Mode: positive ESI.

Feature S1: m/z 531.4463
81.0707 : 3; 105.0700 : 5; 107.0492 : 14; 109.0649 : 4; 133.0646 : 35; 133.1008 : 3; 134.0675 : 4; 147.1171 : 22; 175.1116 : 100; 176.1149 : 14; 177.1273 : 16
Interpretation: Best ion formula, uncertain: C34H59O4+. This ion alone may not settle the call. Estimated probability 0.52. Eluted at 18.7 min.
Peak formulas, by exact mass: m/z 105.0700 C8H9+; m/z 107.0492 C7H7O+; m/z 109.0649 C7H9O+; m/z 133.0646 C9H9O+; m/z 175.1116 C12H15O+; m/z 177.1273 C12H17O+

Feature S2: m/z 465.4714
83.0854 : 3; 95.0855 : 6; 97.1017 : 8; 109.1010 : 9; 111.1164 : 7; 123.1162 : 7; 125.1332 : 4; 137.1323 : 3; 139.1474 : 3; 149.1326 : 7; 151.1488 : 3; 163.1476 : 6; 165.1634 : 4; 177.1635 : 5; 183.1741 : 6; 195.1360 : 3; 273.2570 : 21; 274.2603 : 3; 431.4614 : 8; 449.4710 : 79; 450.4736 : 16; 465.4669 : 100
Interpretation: Composition C31H61O2+; not identified further. This ion alone may not settle the call. Eluted at 18.7 min.

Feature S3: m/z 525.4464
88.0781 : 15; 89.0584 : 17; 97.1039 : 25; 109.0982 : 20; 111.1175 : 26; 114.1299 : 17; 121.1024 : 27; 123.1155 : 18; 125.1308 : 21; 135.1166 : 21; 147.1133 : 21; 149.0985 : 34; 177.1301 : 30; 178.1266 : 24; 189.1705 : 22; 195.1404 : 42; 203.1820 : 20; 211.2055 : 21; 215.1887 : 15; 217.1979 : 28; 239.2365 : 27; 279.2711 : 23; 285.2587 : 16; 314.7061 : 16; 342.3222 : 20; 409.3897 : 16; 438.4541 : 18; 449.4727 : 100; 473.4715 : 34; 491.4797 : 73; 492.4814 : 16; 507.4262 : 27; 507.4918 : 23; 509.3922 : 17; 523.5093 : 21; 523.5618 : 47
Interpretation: Low-mass fragments fit 135.1166 C10H15+, 111.1175 C8H15+. Formula: undetermined. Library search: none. Eluted at 18.6 min.

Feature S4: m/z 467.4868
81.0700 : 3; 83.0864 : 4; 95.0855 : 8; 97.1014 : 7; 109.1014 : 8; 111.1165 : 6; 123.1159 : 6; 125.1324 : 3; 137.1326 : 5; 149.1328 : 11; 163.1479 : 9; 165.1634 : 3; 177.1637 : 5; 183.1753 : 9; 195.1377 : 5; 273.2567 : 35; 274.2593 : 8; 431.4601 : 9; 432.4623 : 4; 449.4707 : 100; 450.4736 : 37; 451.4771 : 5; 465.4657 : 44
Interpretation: [M+H]+ of C31H62O2; a weak lead is 11-hydroxyhentriacontan-16-one, CCCCCCCCCCCCCCCC(=O)CCCCC(O)CCCCCCCCCC or something close to it. Eluted at 18.7 min.

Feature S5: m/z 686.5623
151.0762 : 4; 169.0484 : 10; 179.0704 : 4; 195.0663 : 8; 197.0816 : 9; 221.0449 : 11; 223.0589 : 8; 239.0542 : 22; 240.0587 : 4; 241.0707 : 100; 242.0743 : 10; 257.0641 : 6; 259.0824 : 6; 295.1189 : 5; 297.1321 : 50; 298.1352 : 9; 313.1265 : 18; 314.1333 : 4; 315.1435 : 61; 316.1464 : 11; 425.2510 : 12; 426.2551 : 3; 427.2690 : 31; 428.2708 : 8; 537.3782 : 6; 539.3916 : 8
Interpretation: Best ion formula, uncertain: C39H76NO8+. Estimated probability 0.59. Eluted at 18.5 min.
Peak formulas, by exact mass: m/z 195.0663 C10H11O4+; m/z 197.0816 C10H13O4+; m/z 221.0449 C11H9O5+; m/z 239.0542 C11H11O6+; m/z 241.0707 C11H13O6+; m/z 259.0824 C11H15O7+; m/z 295.1189 C15H19O6+; m/z 315.1435 C15H23O7+

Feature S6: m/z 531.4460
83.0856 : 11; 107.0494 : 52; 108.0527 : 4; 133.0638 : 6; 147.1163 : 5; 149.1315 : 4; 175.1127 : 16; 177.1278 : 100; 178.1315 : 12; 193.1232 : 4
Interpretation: Formula candidates: C34H59O4+ (69% of fragment height). If right, neutral C34H58O4, [M+H]+. Under C34H59O4+: peaks explained: 177.1278 C12H17O+, 175.1127 C12H15O+, 107.0494 C7H7O+, 83.0856 C6H11+. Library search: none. Eluted at 18.6 min.

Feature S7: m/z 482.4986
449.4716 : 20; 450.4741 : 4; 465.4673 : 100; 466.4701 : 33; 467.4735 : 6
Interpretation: Ion C31H64NO2+, likely [M+NH4]+ of C31H60O2; structure open. Estimated probability 0.77. Eluted at 18.7 min.
Candidates for C31H60O2 [M+NH4]+, with the chance of each: 12,14-Hentriacontanedione, CCCCCCCCCCCCCCCCCC(=O)CC(=O)CCCCCCCCCCC (8%); hentriacontane-2,20-dione, CCCCCCCCCCCC(=O)CCCCCCCCCCCCCCCCCC(C)=O (5%); hentriacontane-2,18-dione, CCCCCCCCCCCCCC(=O)CCCCCCCCCCCCCCCC(C)=O (3%); something else (84%)
Peak formulas, by exact mass: m/z 465.4673 C31H61O2+

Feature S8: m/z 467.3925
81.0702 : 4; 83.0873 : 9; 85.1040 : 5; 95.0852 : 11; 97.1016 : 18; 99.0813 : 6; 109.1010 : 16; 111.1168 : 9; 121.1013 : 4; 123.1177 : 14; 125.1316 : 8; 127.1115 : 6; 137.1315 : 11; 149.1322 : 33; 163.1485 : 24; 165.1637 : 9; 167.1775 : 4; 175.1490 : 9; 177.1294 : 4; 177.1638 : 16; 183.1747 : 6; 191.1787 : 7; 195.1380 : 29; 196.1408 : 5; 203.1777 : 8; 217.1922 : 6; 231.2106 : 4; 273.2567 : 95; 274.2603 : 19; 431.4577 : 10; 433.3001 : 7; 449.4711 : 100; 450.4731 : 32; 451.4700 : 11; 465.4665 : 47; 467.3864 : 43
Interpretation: Ion C32H51O2+, likely [M+H-H2O]+ of C32H52O3; structure open. A better scan would help confirm this. Estimated probability 0.78. Eluted at 18.6 min.
Peak formulas, by exact mass: m/z 81.0702 C6H9+; m/z 95.0852 C7H11+; m/z 97.1016 C7H13+; m/z 99.0813 C6H11O+; m/z 109.1010 C8H13+; m/z 111.1168 C8H15+; m/z 123.1177 C9H15+; m/z 125.1316 C9H17+; m/z 127.1115 C8H15O+; m/z 163.1485 C12H19+; m/z 165.1637 C12H21+; m/z 175.1490 C13H19+; m/z 177.1638 C13H21+; m/z 183.1747 C12H23O+; m/z 191.1787 C14H23+; m/z 195.1380 C12H19O2+; m/z 231.2106 C17H27+; m/z 273.2567 C20H33+; m/z 467.3864 precursor

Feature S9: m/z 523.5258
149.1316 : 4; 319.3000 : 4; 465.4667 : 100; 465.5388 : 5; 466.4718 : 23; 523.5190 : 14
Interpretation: Best ion formula, uncertain: C33H67N2O2+. This ion alone may not settle the call. Estimated probability 0.63. Eluted at 18.7 min.
Peak formulas, by exact mass: m/z 465.4667 C31H61O2+; m/z 523.5190 precursor

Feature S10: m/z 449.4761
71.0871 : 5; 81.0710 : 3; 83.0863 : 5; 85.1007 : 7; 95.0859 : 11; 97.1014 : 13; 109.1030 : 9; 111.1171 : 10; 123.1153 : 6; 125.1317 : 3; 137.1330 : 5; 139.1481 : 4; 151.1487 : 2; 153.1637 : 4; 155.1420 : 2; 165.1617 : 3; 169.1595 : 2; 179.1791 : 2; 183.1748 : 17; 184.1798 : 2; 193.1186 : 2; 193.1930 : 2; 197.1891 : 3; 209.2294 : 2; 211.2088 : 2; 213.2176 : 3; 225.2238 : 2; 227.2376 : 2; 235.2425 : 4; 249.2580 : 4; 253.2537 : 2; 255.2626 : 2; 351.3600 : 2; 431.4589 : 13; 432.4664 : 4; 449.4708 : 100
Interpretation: Best ion formula, uncertain: C31H61O+. Estimated probability 0.86. Eluted at 18.7 min.
Candidates for C31H60O [M+H]+, with the chance of each: CCCCCCCCC=CCCCCCCCCCCCC(=O)CCCCCCCCC (in silico) (7%); hentriacont-22-en-14-one, CCCCCCCCC=CCCCCCCCC(=O)CCCCCCCCCCCCC (3%); something else (90%)
Peak formulas, by exact mass: m/z 83.0863 C6H11+; m/z 85.1007 C6H13+; m/z 95.0859 C7H11+; m/z 97.1014 C7H13+; m/z 111.1171 C8H15+; m/z 125.1317 C9H17+; m/z 137.1330 C10H17+; m/z 139.1481 C10H19+; m/z 151.1487 C11H19+; m/z 153.1637 C11H21+; m/z 169.1595 C11H21O+; m/z 179.1791 C13H23+; m/z 183.1748 C12H23O+; m/z 227.2376 C15H31O+; m/z 235.2425 C17H31+; m/z 249.2580 C18H33+; m/z 253.2537 C17H33O+; m/z 449.4708 precursor

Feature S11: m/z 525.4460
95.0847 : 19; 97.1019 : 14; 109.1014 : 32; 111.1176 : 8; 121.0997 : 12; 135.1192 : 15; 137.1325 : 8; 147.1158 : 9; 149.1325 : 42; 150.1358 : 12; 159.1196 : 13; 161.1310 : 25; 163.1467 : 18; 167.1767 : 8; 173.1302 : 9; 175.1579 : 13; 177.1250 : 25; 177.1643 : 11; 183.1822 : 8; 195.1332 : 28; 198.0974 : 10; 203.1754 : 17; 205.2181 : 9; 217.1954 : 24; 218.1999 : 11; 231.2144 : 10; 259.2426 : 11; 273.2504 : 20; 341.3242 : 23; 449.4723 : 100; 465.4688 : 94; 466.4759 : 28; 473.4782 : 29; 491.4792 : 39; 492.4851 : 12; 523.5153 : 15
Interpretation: Best ion formula, uncertain: C34H57N2O2+. This ion alone may not settle the call. Much of the strong signal is not assigned to this ion. Eluted at 18.6 min.

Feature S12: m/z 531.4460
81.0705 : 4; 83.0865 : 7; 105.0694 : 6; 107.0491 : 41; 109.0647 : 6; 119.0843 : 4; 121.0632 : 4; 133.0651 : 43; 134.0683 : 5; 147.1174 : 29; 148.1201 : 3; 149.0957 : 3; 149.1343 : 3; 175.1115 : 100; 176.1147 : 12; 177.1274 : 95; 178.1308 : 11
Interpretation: Formula candidates: C34H59O4+ (66% of fragment height). If right, neutral C34H58O4, [M+H]+. Under C34H59O4+: fragment formulas: 177.1274 C12H17O+, 175.1115 C12H15O+, 133.0651 C9H9O+, 109.0647 C7H9O+, 107.0491 C7H7O+, 105.0694 C8H9+, 83.0865 C6H11+. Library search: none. Eluted at 18.6 min.

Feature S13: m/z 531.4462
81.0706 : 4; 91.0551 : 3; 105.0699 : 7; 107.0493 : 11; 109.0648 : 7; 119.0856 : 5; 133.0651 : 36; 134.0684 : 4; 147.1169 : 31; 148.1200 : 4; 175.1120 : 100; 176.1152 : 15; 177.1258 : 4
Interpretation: Best ion formula, uncertain: C34H59O4+. This ion alone may not settle the call. Estimated probability 0.55. Eluted at 18.6 min.
Peak formulas, by exact mass: m/z 105.0699 C8H9+; m/z 107.0493 C7H7O+; m/z 109.0648 C7H9O+; m/z 119.0856 C9H11+; m/z 133.0651 C9H9O+; m/z 175.1120 C12H15O+

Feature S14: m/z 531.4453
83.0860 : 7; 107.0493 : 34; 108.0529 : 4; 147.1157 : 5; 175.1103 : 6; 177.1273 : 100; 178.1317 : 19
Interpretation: Low-mass fragments fit 107.0493 C7H7O+, 83.0860 C6H11+. Formula: undetermined. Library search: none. Eluted at 18.5 min.

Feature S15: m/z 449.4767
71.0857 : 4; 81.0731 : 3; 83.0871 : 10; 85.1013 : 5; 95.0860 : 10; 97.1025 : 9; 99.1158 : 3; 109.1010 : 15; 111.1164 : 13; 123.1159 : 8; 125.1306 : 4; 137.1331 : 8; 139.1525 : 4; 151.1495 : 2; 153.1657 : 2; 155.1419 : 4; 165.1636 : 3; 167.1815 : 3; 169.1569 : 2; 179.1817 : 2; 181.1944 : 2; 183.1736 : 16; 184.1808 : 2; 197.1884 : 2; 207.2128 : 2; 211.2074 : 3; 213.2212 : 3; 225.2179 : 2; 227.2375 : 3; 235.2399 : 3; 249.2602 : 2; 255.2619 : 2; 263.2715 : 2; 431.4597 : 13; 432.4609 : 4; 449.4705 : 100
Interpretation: Best ion formula, uncertain: C31H61O+. Estimated probability 0.86. Eluted at 18.7 min.
Candidates for C31H60O [M+H]+, with the chance of each: CCCCCCCCC=CCCCCCCCCCCCC(=O)CCCCCCCCC (in silico) (7%); hentriacont-22-en-14-one, CCCCCCCCC=CCCCCCCCC(=O)CCCCCCCCCCCCC (3%); something else (90%)
Peak formulas, by exact mass: m/z 71.0857 C5H11+; m/z 85.1013 C6H13+; m/z 95.0860 C7H11+; m/z 109.1010 C8H13+; m/z 111.1164 C8H15+; m/z 137.1331 C10H17+; m/z 165.1636 C12H21+; m/z 181.1944 C13H25+; m/z 183.1736 C12H23O+; m/z 213.2212 C14H29O+; m/z 227.2375 C15H31O+; m/z 431.4597 C31H59+; m/z 449.4705 precursor

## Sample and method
Organism: Euphorbia hyssopifolia
Instrument: Maxis II q-TOF
Preparation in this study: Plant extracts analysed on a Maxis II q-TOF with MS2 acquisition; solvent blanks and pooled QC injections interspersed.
Sample: material: stem
Data set: Various plant parts
